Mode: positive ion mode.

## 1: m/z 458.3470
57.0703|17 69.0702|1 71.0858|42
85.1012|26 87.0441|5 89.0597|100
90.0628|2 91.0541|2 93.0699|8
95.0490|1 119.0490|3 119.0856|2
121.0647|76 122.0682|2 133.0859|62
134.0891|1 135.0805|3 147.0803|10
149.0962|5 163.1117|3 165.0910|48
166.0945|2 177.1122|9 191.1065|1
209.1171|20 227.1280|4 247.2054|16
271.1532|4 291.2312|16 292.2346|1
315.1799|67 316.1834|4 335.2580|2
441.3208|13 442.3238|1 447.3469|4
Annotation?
Tentatively CCCCCCCCCc1ccc(OCCOCCOCCOCCOCCO)cc1 or a related isomer (C25H44O6, [M+NH4]+). Likely class: Benzene and substituted derivatives. tR 6.8 min.
Annotated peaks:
- m/z 441.3208 C25H45O6+ (loss of NH3)
- m/z 315.1799 C16H27O6+ (loss of C9H21N)
- m/z 247.2054 C17H27O+
- m/z 227.1280 C12H19O4+
- m/z 209.1171 C12H17O3+
- m/z 165.0910 C10H13O2+
- m/z 149.0962 C10H13O+
- m/z 147.0803 C10H11O+
- m/z 121.0647 C8H9O+
- m/z 93.0699 C7H9+
- m/z 87.0441 C4H7O2+
- m/z 85.1012 C6H13+
- m/z 71.0858 C5H11+
- m/z 57.0703 C4H9+
Possible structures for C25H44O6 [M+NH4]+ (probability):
- CCCCCCC(C)(C)c1ccc(OCCOCCOCCOCCOCCO)cc1 28%
- CCCCCCCCCc1ccc(OCCOCCOCCOCCOCCO)cc1 14%
- not listed 58%

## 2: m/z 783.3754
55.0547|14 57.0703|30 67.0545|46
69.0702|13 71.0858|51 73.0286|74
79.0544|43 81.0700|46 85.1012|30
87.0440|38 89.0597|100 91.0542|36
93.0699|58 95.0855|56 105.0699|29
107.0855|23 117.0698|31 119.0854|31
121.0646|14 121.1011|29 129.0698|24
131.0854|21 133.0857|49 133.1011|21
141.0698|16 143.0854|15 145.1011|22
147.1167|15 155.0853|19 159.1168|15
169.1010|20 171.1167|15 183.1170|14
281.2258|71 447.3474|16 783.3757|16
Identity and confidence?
Small ions: 171.1167 C13H15+, 169.1010 C13H13+, 159.1168 C12H15+, 155.0853 C12H11+, 147.1167 C11H15+, 145.1011 C11H13+, 143.0854 C11H11+, 141.0698 C11H9+, 131.0854 C10H11+, 129.0698 C10H9+, 121.1011 C9H13+, 121.0646 C8H9O+, 119.0854 C9H11+, 117.0698 C9H9+, 107.0855 C8H11+, 105.0699 C8H9+, 95.0855 C7H11+, 93.0699 C7H9+, 91.0542 C7H7+, 89.0597 C4H9O2+, 87.0440 C4H7O2+, 85.1012 C6H13+, 81.0700 C6H9+, 79.0544 C6H7+, 73.0286 C3H5O2+, 71.0858 C5H11+, 69.0702 C5H9+, 67.0545 C5H7+, 57.0703 C4H9+, 55.0547 C4H7+. Often a marker: 91.0542 (benzyl or tropylium), 89.0597 (polyethylene glycol unit); isomers are possible. tR 6.7 min.

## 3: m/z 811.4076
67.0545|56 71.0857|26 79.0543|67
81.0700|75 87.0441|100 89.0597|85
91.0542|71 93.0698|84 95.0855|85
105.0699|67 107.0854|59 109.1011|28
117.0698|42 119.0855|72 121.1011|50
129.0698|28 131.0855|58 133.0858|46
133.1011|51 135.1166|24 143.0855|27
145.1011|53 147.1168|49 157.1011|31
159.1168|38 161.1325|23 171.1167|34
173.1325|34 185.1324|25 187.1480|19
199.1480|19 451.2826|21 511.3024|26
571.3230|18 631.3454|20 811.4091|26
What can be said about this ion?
Likely formula C39H64O16 ([M+Na]+, ion C39H64NaO16+). Another ion of the same compound would help confirm this. tR 6.8 min.
Annotated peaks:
- m/z 811.4091 C39H64NaO16+ (precursor)
- m/z 631.3454 C33H52NaO10+ (loss of C6H12O6)
- m/z 571.3230 C31H48NaO8+
- m/z 511.3024 C29H44NaO6+
- m/z 451.2826 C27H40NaO4+
- m/z 199.1480 C15H19+
- m/z 187.1480 C14H19+
- m/z 185.1324 C14H17+
- m/z 173.1325 C13H17+
- m/z 171.1167 C13H15+
- m/z 161.1325 C12H17+
- m/z 159.1168 C12H15+
- m/z 157.1011 C12H13+
- m/z 147.1168 C11H15+
- m/z 145.1011 C11H13+
- m/z 143.0855 C11H11+
- m/z 135.1166 C10H15+
- m/z 131.0855 C10H11+
- m/z 129.0698 C10H9+
- m/z 121.1011 C9H13+
- m/z 119.0855 C9H11+
- m/z 117.0698 C9H9+
- m/z 109.1011 C8H13+
- m/z 107.0854 C8H11+
- m/z 105.0699 C8H9+
- m/z 95.0855 C7H11+
- m/z 93.0698 C7H9+
- m/z 91.0542 C7H7+
- m/z 89.0597 C4H9O2+
- m/z 87.0441 C4H7O2+
- m/z 81.0700 C6H9+
- m/z 79.0543 C6H7+
- m/z 71.0857 C5H11+
- m/z 67.0545 C5H7+

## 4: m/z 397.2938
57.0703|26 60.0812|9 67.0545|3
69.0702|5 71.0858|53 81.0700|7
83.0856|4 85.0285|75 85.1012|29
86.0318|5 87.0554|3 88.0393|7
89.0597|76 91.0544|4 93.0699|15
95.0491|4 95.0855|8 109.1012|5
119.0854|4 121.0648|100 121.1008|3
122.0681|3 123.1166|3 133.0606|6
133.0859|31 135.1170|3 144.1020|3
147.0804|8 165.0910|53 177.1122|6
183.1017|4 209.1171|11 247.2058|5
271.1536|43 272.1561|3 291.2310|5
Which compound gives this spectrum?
Tentatively nonoxynol 4, CCCCCCCCCc1ccc(OCCOCCOCCOCCO)cc1 or a related isomer (C23H40O5, [M+H]+). tR 6.8 min.
Annotated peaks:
- m/z 291.2310 C19H31O2+ (loss of C4H10O3)
- m/z 271.1536 C14H23O5+ (loss of C9H18)
- m/z 247.2058 C17H27O+ (loss of C6H14O4)
- m/z 209.1171 C12H17O3+ (loss of C11H24O2)
- m/z 165.0910 C10H13O2+
- m/z 147.0804 C10H11O+
- m/z 121.0648 C8H9O+
- m/z 109.1012 C8H13+
- m/z 95.0855 C7H11+
- m/z 93.0699 C7H9+
- m/z 91.0544 C7H7+
- m/z 85.1012 C6H13+
- m/z 85.0285 C4H5O2+
- m/z 81.0700 C6H9+
- m/z 71.0858 C5H11+
- m/z 69.0702 C5H9+
- m/z 57.0703 C4H9+
Possible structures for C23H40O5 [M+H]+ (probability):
- nonoxynol 4, CCCCCCCCCc1ccc(OCCOCCOCCOCCO)cc1 38%
- CCCCCCC(C)(C)c1ccc(OCCOCCOCCOCCO)cc1 9%
- not listed 53%

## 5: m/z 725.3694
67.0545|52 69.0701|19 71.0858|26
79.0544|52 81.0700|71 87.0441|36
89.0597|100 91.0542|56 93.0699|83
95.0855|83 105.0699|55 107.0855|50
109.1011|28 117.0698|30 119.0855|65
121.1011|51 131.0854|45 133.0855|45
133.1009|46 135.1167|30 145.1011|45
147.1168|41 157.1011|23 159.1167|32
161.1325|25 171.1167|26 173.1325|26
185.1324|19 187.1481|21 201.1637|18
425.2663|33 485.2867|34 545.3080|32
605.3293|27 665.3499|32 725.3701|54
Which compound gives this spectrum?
Neutral losses: C2H4O2 to 665.3499, C6H12O6 to 545.3080. Small ions: 173.1325 C13H17+, 171.1167 C13H15+, 161.1325 C12H17+, 159.1167 C12H15+, 157.1011 C12H13+, 147.1168 C11H15+, 145.1011 C11H13+, 135.1167 C10H15+, 131.0854 C10H11+, 121.1011 C9H13+, 119.0855 C9H11+, 117.0698 C9H9+, 109.1011 C8H13+, 107.0855 C8H11+, 105.0699 C8H9+, 95.0855 C7H11+, 93.0699 C7H9+, 91.0542 C7H7+, 89.0597 C4H9O2+, 87.0441 C4H7O2+, 81.0700 C6H9+, 79.0544 C6H7+, 71.0858 C5H11+, 69.0701 C5H9+, 67.0545 C5H7+. Often a marker: 91.0542 (benzyl or tropylium), 89.0597 (polyethylene glycol unit); isomers are possible. tR 6.7 min.

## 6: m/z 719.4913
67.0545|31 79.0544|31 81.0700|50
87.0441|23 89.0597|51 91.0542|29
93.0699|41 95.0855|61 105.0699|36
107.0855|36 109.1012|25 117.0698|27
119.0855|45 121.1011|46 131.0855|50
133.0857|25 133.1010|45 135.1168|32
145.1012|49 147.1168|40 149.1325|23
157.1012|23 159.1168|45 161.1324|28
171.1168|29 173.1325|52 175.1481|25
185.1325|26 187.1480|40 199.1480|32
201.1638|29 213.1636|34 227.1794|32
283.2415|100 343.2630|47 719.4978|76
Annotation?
Small ions: 173.1325 C13H17+, 171.1168 C13H15+, 161.1324 C12H17+, 159.1168 C12H15+, 157.1012 C12H13+, 149.1325 C11H17+, 147.1168 C11H15+, 145.1012 C11H13+, 135.1168 C10H15+, 131.0855 C10H11+, 121.1011 C9H13+, 119.0855 C9H11+, 117.0698 C9H9+, 109.1012 C8H13+, 107.0855 C8H11+, 105.0699 C8H9+, 95.0855 C7H11+, 93.0699 C7H9+, 91.0542 C7H7+, 89.0597 C4H9O2+, 87.0441 C4H7O2+, 81.0700 C6H9+, 79.0544 C6H7+, 67.0545 C5H7+. Often a marker: 91.0542 (benzyl or tropylium), 89.0597 (polyethylene glycol unit); isomers are possible. Tentative formulas, best first: C38H71O12+ (score 0.33, explains 100%). tR 6.8 min.

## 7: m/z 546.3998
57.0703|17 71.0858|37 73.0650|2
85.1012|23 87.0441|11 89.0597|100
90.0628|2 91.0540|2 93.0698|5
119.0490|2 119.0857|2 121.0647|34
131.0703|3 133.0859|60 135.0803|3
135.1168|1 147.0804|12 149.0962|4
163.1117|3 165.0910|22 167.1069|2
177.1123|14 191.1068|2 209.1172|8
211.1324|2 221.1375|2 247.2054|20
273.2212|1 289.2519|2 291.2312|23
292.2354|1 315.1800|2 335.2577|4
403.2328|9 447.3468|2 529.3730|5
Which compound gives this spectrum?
Tentatively CCCCCCCCCc1ccc(OCCOCCOCCOCCOCCOCCOCCO)cc1 or a related isomer (C29H52O8, [M+NH4]+). Likely class: Benzene and substituted derivatives. tR 6.7 min.
Annotated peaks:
- m/z 529.3730 C29H53O8+ (loss of NH3)
- m/z 403.2328 C20H35O8+ (loss of C9H21N)
- m/z 291.2312 C19H31O2+
- m/z 247.2054 C17H27O+
- m/z 209.1172 C12H17O3+
- m/z 165.0910 C10H13O2+
- m/z 147.0804 C10H11O+
- m/z 121.0647 C8H9O+
- m/z 93.0698 C7H9+
- m/z 87.0441 C4H7O2+
- m/z 85.1012 C6H13+
- m/z 71.0858 C5H11+
- m/z 57.0703 C4H9+
Possible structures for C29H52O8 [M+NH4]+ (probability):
- CCCCCCCCCc1ccc(OCCOCCOCCOCCOCCOCCOCCO)cc1 22%
- CCCCCCC(C)(C)c1ccc(OCCOCCOCCOCCOCCOCCOCCO)cc1 18%
- not listed 60%

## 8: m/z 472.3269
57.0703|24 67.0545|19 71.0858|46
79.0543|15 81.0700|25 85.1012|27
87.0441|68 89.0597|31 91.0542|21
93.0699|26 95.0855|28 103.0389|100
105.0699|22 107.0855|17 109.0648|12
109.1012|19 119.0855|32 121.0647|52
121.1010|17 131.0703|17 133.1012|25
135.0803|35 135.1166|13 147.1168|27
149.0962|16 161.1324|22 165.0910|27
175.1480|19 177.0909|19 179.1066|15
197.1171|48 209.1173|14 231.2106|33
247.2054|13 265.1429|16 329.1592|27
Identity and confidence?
Tentatively CCCCCCCCCc1ccc(OCCOCCOCCOCCOCC(=O)O)cc1 or a related isomer (C25H42O7, [M+NH4]+). tR 6.8 min.
Annotated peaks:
- m/z 329.1592 C16H25O7+ (loss of C9H21N)
- m/z 247.2054 C17H27O+
- m/z 231.2106 C17H27+
- m/z 209.1173 C12H17O3+
- m/z 197.1171 C11H17O3+
- m/z 179.1066 C11H15O2+
- m/z 177.0909 C11H13O2+
- m/z 175.1480 C13H19+
- m/z 165.0910 C10H13O2+
- m/z 161.1324 C12H17+
- m/z 149.0962 C10H13O+
- m/z 147.1168 C11H15+
- m/z 135.1166 C10H15+
- m/z 135.0803 C9H11O+
- m/z 131.0703 C6H11O3+
- m/z 121.1010 C9H13+
- m/z 121.0647 C8H9O+
- m/z 119.0855 C9H11+
- m/z 109.1012 C8H13+
- m/z 109.0648 C7H9O+
- m/z 107.0855 C8H11+
- m/z 105.0699 C8H9+
- m/z 103.0389 C4H7O3+
- m/z 95.0855 C7H11+
- m/z 93.0699 C7H9+
- m/z 91.0542 C7H7+
- m/z 87.0441 C4H7O2+
- m/z 85.1012 C6H13+
- m/z 81.0700 C6H9+
- m/z 79.0543 C6H7+
- m/z 71.0858 C5H11+
- m/z 67.0545 C5H7+
- m/z 57.0703 C4H9+
Possible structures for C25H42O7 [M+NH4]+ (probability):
- CCCCCCCCCc1ccc(OCCOCCOCCOCCOCC(=O)O)cc1 21%
- CCC(C)CCC(CC)c1ccc(OCCOCCOCCOCCOCC(=O)O)cc1 9%
- CCCCCCC(C)(C)c1ccc(OCCOCCOCCOCCOCC(=O)O)cc1 (in silico) 5%
- not listed 65%

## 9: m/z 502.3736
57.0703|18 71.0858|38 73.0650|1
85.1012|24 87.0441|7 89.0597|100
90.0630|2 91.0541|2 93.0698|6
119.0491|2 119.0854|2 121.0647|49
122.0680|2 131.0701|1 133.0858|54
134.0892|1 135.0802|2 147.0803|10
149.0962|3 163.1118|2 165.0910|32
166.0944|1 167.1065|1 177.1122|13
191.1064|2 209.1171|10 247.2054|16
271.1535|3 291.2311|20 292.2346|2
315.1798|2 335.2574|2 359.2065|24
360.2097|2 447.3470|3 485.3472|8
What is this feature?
Tentatively CCCCCCCCCc1ccc(OCCOCCOCCOCCOCCOCCO)cc1 or a related isomer (C27H48O7, [M+NH4]+). Likely class: Benzene and substituted derivatives. tR 6.7 min.
Annotated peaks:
- m/z 485.3472 C27H49O7+ (loss of NH3)
- m/z 359.2065 C18H31O7+ (loss of C9H21N)
- m/z 247.2054 C17H27O+
- m/z 209.1171 C12H17O3+
- m/z 165.0910 C10H13O2+
- m/z 147.0803 C10H11O+
- m/z 121.0647 C8H9O+
- m/z 93.0698 C7H9+
- m/z 87.0441 C4H7O2+
- m/z 85.1012 C6H13+
- m/z 71.0858 C5H11+
- m/z 57.0703 C4H9+
Possible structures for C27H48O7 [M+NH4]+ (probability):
- CCCCCCC(C)(C)c1ccc(OCCOCCOCCOCCOCCOCCO)cc1 21%
- CCCCCCCCCc1ccc(OCCOCCOCCOCCOCCOCCO)cc1 14%
- not listed 65%

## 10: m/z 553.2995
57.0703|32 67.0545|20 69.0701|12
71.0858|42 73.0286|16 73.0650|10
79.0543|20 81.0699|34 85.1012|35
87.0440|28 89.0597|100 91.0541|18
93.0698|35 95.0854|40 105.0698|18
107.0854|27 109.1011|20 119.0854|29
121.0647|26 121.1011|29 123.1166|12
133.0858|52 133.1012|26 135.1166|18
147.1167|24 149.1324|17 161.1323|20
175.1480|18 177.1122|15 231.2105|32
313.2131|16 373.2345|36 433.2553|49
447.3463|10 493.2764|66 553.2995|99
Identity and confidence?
Small ions: 161.1323 C12H17+, 149.1324 C11H17+, 147.1167 C11H15+, 135.1166 C10H15+, 123.1166 C9H15+, 121.1011 C9H13+, 121.0647 C8H9O+, 119.0854 C9H11+, 109.1011 C8H13+, 107.0854 C8H11+, 105.0698 C8H9+, 95.0854 C7H11+, 93.0698 C7H9+, 91.0541 C7H7+, 89.0597 C4H9O2+, 87.0440 C4H7O2+, 85.1012 C6H13+, 81.0699 C6H9+, 79.0543 C6H7+, 73.0650 C4H9O+, 73.0286 C3H5O2+, 71.0858 C5H11+, 69.0701 C5H9+, 67.0545 C5H7+, 57.0703 C4H9+. Often a marker: 91.0541 (benzyl or tropylium), 89.0597 (polyethylene glycol unit); isomers are possible. tR 6.7 min.

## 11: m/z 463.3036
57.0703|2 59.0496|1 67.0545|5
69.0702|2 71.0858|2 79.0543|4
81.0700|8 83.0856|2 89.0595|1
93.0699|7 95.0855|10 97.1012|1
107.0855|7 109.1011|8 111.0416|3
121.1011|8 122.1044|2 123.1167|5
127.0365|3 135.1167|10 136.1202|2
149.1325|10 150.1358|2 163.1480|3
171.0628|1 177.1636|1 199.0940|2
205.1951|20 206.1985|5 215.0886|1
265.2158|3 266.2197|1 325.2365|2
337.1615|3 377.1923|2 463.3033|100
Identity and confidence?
Small ions: 163.1480 C12H19+, 149.1325 C11H17+, 135.1167 C10H15+, 123.1167 C9H15+, 121.1011 C9H13+, 109.1011 C8H13+, 107.0855 C8H11+, 97.1012 C7H13+, 95.0855 C7H11+, 93.0699 C7H9+, 89.0595 C4H9O2+, 83.0856 C6H11+, 81.0700 C6H9+, 79.0543 C6H7+, 71.0858 C5H11+, 69.0702 C5H9+, 67.0545 C5H7+, 59.0496 C3H7O+, 57.0703 C4H9+. tR 6.7 min.

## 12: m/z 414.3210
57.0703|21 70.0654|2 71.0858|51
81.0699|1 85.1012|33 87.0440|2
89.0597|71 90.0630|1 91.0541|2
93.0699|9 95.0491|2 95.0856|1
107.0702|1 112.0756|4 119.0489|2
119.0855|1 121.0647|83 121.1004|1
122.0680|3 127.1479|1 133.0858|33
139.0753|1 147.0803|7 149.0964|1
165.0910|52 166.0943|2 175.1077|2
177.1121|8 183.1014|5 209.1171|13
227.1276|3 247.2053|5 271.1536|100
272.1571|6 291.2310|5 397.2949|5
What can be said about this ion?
Tentatively nonoxynol 4, CCCCCCCCCc1ccc(OCCOCCOCCOCCO)cc1 or a related isomer (C23H40O5, [M+NH4]+). tR 6.7 min.
Annotated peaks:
- m/z 397.2949 C23H41O5+ (loss of NH3)
- m/z 271.1536 C14H23O5+ (loss of C9H21N)
- m/z 209.1171 C12H17O3+
- m/z 183.1014 C10H15O3+
- m/z 165.0910 C10H13O2+
- m/z 147.0803 C10H11O+
- m/z 121.0647 C8H9O+
- m/z 93.0699 C7H9+
- m/z 85.1012 C6H13+
- m/z 71.0858 C5H11+
- m/z 57.0703 C4H9+
Possible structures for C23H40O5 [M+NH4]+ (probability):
- CCCCCCC(C)(C)c1ccc(OCCOCCOCCOCCO)cc1 30%
- nonoxynol 4, CCCCCCCCCc1ccc(OCCOCCOCCOCCO)cc1 19%
- not listed 51%

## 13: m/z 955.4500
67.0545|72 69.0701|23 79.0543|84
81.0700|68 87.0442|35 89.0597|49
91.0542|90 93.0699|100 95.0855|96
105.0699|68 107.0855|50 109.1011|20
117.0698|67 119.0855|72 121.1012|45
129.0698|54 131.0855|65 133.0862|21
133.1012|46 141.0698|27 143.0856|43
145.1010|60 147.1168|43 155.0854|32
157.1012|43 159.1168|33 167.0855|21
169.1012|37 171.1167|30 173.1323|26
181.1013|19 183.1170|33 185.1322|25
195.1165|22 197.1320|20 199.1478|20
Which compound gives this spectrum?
Small ions: 173.1323 C13H17+, 171.1167 C13H15+, 169.1012 C13H13+, 159.1168 C12H15+, 157.1012 C12H13+, 155.0854 C12H11+, 147.1168 C11H15+, 145.1010 C11H13+, 143.0856 C11H11+, 141.0698 C11H9+, 131.0855 C10H11+, 129.0698 C10H9+, 121.1012 C9H13+, 119.0855 C9H11+, 117.0698 C9H9+, 109.1011 C8H13+, 107.0855 C8H11+, 105.0699 C8H9+, 95.0855 C7H11+, 93.0699 C7H9+, 91.0542 C7H7+, 89.0597 C4H9O2+, 87.0442 C4H7O2+, 81.0700 C6H9+, 79.0543 C6H7+, 69.0701 C5H9+, 67.0545 C5H7+. Often a marker: 91.0542 (benzyl or tropylium), 89.0597 (polyethylene glycol unit); isomers are possible. tR 6.7 min.

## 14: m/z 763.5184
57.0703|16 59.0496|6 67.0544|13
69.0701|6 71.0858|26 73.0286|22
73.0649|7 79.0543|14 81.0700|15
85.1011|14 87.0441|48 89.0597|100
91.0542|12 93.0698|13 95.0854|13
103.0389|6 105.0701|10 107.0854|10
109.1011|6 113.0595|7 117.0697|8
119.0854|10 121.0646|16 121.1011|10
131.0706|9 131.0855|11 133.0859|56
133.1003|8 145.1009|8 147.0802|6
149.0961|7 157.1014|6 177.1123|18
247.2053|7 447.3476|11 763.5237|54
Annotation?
Small ions: 157.1014 C12H13+, 149.0961 C10H13O+, 145.1009 C11H13+, 131.0855 C10H11+, 131.0706 C6H11O3+, 121.1011 C9H13+, 121.0646 C8H9O+, 119.0854 C9H11+, 117.0697 C9H9+, 113.0595 C6H9O2+, 109.1011 C8H13+, 107.0854 C8H11+, 105.0701 C8H9+, 103.0389 C4H7O3+, 95.0854 C7H11+, 93.0698 C7H9+, 91.0542 C7H7+, 89.0597 C4H9O2+, 87.0441 C4H7O2+, 85.1011 C6H13+, 81.0700 C6H9+, 79.0543 C6H7+, 73.0649 C4H9O+, 73.0286 C3H5O2+, 71.0858 C5H11+, 69.0701 C5H9+, 67.0544 C5H7+, 59.0496 C3H7O+, 57.0703 C4H9+. Often a marker: 89.0597 (polyethylene glycol unit); isomers are possible. tR 6.8 min.

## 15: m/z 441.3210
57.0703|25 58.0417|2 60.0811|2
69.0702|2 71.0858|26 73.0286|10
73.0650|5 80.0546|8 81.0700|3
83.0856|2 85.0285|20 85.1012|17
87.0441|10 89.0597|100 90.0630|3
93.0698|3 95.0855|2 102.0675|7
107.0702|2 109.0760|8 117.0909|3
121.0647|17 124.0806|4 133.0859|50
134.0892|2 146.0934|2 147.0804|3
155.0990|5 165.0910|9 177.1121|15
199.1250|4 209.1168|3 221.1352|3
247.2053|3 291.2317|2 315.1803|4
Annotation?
Tentatively CCCCCCCCCc1ccc(OCCOCCOCCOCCOCCO)cc1 or a related isomer (C25H44O6, [M+H]+). tR 6.8 min.
Annotated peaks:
- m/z 315.1803 C16H27O6+ (loss of C9H18)
- m/z 165.0910 C10H13O2+
- m/z 121.0647 C8H9O+
- m/z 87.0441 C4H7O2+
- m/z 85.1012 C6H13+
- m/z 85.0285 C4H5O2+
- m/z 73.0650 C4H9O+
- m/z 73.0286 C3H5O2+
- m/z 71.0858 C5H11+
- m/z 57.0703 C4H9+
Possible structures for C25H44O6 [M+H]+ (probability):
- CCCCCCCCCc1ccc(OCCOCCOCCOCCOCCO)cc1 27%
- CCCCCCC(C)(C)c1ccc(OCCOCCOCCOCCOCCO)cc1 14%
- not listed 59%

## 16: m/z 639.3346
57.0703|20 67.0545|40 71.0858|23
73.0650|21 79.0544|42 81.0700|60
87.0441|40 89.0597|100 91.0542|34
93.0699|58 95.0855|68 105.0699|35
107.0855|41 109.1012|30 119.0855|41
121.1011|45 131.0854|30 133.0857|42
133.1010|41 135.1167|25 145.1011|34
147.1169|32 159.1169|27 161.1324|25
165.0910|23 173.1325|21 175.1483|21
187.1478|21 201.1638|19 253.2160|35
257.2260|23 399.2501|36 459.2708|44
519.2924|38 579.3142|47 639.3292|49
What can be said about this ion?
Neutral losses: C2H4O2 to 579.3142, C6H12O6 to 459.2708. Small ions: 173.1325 C13H17+, 161.1324 C12H17+, 159.1169 C12H15+, 147.1169 C11H15+, 145.1011 C11H13+, 135.1167 C10H15+, 131.0854 C10H11+, 121.1011 C9H13+, 119.0855 C9H11+, 109.1012 C8H13+, 107.0855 C8H11+, 105.0699 C8H9+, 95.0855 C7H11+, 93.0699 C7H9+, 91.0542 C7H7+, 89.0597 C4H9O2+, 87.0441 C4H7O2+, 81.0700 C6H9+, 79.0544 C6H7+, 73.0650 C4H9O+, 71.0858 C5H11+, 67.0545 C5H7+, 57.0703 C4H9+. Often a marker: 91.0542 (benzyl or tropylium), 89.0597 (polyethylene glycol unit); isomers are possible. Tentative formulas, best first: C31H52NaO12+ (score 0.27, explains 100%). tR 6.8 min.

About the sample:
Organism or sample type: Homo sapiens
MS platform: Q Exactive
Study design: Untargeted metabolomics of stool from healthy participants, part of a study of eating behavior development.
Material: stool
Extract: ethanol-water (9:1)
Method: C18 RP-UHPLC, Q Exactive, positive mode
Clinical group: healthy
Title: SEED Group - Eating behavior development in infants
Tags: Metabolomics
Accession: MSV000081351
